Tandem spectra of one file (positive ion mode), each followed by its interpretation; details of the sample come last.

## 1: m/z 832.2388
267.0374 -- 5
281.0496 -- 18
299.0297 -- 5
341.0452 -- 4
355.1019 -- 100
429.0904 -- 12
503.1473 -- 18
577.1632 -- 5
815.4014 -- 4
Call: Likely siloxane background ion. A better scan would help confirm this. Elutes at 1417 s.

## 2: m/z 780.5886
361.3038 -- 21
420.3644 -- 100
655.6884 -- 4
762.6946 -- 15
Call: Ion formula probably C45H83NO7P+. A better scan would help confirm this. Elutes at 1389 s.

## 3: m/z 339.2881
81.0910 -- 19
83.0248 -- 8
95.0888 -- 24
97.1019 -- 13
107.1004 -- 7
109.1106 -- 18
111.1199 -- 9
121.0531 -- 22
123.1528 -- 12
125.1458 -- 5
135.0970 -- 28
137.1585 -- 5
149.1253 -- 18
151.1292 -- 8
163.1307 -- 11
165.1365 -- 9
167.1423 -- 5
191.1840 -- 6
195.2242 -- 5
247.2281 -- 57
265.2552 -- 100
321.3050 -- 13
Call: Ion formula probably C21H39O3+. A better scan would help confirm this. Elutes at 1406 s.

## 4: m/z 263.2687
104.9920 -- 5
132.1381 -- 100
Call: Ion formula probably C14H35N2O2+. Elutes at 1381 s.
Assigned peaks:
- 132.1381 C7H18NO+

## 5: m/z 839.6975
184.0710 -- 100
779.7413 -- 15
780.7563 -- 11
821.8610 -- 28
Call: Ion formula C49H96N2O6P+; adduct and structure open. A better scan would help confirm this. Much of the strong signal is not assigned to this ion. Elutes at 1402 s.

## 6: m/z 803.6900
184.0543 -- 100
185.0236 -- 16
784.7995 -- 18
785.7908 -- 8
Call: Ion formula probably C46H94N2O6P+. The selected precursor is its M+2 isotope peak. Elutes at 1427 s.

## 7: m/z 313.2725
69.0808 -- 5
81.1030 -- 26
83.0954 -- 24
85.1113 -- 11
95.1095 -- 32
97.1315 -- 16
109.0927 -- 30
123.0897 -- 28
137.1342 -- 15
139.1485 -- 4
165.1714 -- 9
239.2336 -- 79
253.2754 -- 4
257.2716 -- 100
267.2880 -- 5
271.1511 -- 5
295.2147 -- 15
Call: Ion formula C19H37O3+; adduct and structure open. A better scan would help confirm this. Elutes at 1402 s.

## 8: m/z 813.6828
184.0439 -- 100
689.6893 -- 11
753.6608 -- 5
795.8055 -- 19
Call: Likely the lipid SM 42:2;O2 (C47H93N2O6P, [M+H]+). A better scan would help confirm this. Elutes at 1379 s.
Assigned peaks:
- 753.6608 C45H90N2O4P+ (C2H4O2 lost)
- 689.6893 C45H89N2O2+

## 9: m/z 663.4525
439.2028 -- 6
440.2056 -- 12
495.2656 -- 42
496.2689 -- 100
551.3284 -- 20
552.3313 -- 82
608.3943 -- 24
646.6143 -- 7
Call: Likely Tris(2,4-di-tert-butylphenyl)phosphate, CC(C)(C)c1ccc(OP(=O)(Oc2ccc(C(C)(C)C)cc2C(C)(C)C)Oc2ccc(C(C)(C)C)cc2C(C)(C)C)c(C(C)(C)C)c1 (C42H63O4P, [M+H]+). Elutes at 1382 s.

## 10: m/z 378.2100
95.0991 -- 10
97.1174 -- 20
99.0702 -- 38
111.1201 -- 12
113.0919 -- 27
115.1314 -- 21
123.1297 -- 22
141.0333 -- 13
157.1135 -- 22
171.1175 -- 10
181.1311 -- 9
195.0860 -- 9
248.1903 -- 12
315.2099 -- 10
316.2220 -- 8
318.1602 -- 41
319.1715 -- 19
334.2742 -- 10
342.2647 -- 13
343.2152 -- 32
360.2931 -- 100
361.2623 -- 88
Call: Ion formula probably C17H32NO8+. A better scan would help confirm this. Elutes at 1436 s.

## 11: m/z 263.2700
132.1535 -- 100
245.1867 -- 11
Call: Ion formula probably C14H35N2O2+. A better scan would help confirm this. Much of the strong signal is not assigned to this ion. Elutes at 1425 s.

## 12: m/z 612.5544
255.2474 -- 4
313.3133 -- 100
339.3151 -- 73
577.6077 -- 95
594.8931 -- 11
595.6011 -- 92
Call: Ion formula probably C37H74NO5+. Much of the strong signal is not assigned to this ion. Elutes at 1401 s.

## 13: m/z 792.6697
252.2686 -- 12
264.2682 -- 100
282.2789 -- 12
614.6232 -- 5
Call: Likely the lipid HexCer 42:2;O2 (C48H91NO8, [M+H-H2O]+). Elutes at 1412 s.
Assigned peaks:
- 614.6232 C42H80NO+
- 282.2789 C18H36NO+
- 264.2682 C18H34N+
- 252.2686 C17H34N+

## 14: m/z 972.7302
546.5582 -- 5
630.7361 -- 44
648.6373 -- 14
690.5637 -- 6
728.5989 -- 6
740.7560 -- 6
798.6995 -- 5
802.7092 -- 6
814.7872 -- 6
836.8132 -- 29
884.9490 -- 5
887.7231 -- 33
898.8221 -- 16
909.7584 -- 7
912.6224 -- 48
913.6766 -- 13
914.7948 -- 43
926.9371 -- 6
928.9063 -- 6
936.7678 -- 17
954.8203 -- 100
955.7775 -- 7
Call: Ion formula probably C54H102NO13+. A better scan would help confirm this. Elutes at 1387 s.

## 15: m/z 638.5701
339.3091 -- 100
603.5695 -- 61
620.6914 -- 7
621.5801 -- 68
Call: Likely inorganic or metal-containing ion. Elutes at 1404 s.

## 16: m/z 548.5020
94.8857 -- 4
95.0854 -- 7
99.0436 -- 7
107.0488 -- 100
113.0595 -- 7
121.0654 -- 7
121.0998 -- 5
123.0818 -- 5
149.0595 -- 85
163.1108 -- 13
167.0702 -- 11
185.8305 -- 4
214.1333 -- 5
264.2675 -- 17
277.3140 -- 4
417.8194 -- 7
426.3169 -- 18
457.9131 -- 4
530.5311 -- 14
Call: Likely Irganox 1076, CCCCCCCCCCCCCCCCCCOC(=O)CCc1cc(C(C)(C)C)c(O)c(C(C)(C)C)c1 or a close isomer (C35H62O3, [M+NH4]+). Class: Fatty Acyls. Elutes at 1407 s.
Assigned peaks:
- 264.2675 C18H34N+
- 167.0702 C9H11O3+
- 163.1108 C11H15O+
- 149.0595 C9H9O2+
- 121.0654 C8H9O+
- 113.0595 C6H9O2+
- 107.0488 C7H7O+
- 99.0436 C5H7O2+
- 95.0854 C7H11+
Possible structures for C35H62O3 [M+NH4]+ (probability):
- Irganox 1076, CCCCCCCCCCCCCCCCCCOC(=O)CCc1cc(C(C)(C)C)c(O)c(C(C)(C)C)c1 0.38
- docosyl 3-(3-tert-butyl-4-hydroxyphenyl)propanoate, CCCCCCCCCCCCCCCCCCCCCCOC(=O)CCc1ccc(O)c(C(C)(C)C)c1 0.13
- hexacosyl 3-(4-hydroxyphenyl)propanoate, CCCCCCCCCCCCCCCCCCCCCCCCCCOC(=O)CCc1ccc(O)cc1 0.07
- CCCCCCCCCCCCCCC(CCC)OC(=O)CCc1cc(C(C)(C)C)c(O)c(C(C)(C)C)c1 0.04
- CCCCCCCCCCCC(CCCCCC)OC(=O)CCc1cc(C(C)(C)C)c(O)c(C(C)(C)C)c1 0.04
- other 0.34

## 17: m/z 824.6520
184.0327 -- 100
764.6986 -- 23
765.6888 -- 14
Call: Ion formula probably C48H91NO7P+. A better scan would help confirm this. Elutes at 1380 s.

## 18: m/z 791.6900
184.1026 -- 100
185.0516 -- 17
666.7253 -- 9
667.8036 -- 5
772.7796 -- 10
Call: Ion formula probably C45H94N2O6P+. The selected precursor is its M+2 isotope peak. Elutes at 1420 s.

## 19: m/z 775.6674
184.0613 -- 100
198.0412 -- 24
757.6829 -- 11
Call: A weak lead: SM 39:0;O2, C44H92N2O6P, [M]+. Elutes at 1390 s.

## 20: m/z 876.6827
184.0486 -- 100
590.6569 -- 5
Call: Ion formula probably C52H95NO7P+. A better scan would help confirm this. Elutes at 1385 s.
Assigned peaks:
- 590.6569 C41H84N+

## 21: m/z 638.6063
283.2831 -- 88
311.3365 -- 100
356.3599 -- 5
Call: Ion formula probably C40H80NO4+. A better scan would help confirm this. Much of the strong signal is not assigned to this ion. Elutes at 1431 s.

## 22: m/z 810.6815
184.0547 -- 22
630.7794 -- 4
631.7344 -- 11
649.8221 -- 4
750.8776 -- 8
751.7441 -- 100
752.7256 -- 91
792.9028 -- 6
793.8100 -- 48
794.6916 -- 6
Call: Ion formula C48H92NO8+; adduct and structure open. A better scan would help confirm this. Much of the strong signal is not assigned to this ion. Elutes at 1413 s.

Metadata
Organism or sample type: Homo sapiens
Mass spectrometer: LTQ Velos ETD
This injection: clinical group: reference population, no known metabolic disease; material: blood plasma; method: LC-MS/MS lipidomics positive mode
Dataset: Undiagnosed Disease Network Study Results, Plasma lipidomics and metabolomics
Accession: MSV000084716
